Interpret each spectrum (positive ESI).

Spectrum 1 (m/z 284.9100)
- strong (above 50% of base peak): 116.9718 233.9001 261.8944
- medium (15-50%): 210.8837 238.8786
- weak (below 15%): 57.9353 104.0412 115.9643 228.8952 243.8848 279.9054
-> Likely inorganic or metal-containing ion. RT = 9.8 min

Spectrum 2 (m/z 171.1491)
- strong (above 50% of base peak): 72.0446 [C3H6NO+] 72.9374 89.0710 [C3H9N2O+] 171.1492 [C9H19N2O+ (precursor)]
- medium (15-50%): 116.9719 147.9692
- weak (below 15%): 83.0857 [C6H11+] 88.9321 90.9476 99.9484 106.9426 108.1441 127.1318 129.9584
-> [M+H]+ of C9H18N2O; best candidate, uncertain: 3-Cyclohexyl-1,1-dimethylurea, CN(C)C(=O)NC1CCCCC1. This scan alone may not settle the call. RT = 9.8 min.
Ranked candidates for C9H18N2O [M+H]+: 3-Cyclohexyl-1,1-dimethylurea, CN(C)C(=O)NC1CCCCC1 64%; other 36%

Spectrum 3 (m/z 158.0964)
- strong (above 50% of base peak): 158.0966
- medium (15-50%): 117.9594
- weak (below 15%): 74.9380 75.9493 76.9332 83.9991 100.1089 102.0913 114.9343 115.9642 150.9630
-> Likely inorganic or metal-containing ion. This scan alone may not settle the call. RT = 9.9 min

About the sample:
Organism: Mus musculus
MS platform: Q Exactive
Study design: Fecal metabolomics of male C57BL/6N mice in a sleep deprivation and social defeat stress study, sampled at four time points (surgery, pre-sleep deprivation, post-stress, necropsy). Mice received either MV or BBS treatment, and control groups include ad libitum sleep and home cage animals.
Material: stool
Extract: methanol-water (1:1)
Treatment: BBS (control)
Sleep: sleep deprivation
Strain: C57BL/6N
Time: post stress
Method: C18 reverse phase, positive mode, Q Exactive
Latitude and longitude as deposited: 42.06 N, 87.67 W
Data set: ONR Primary - Stool
MassIVE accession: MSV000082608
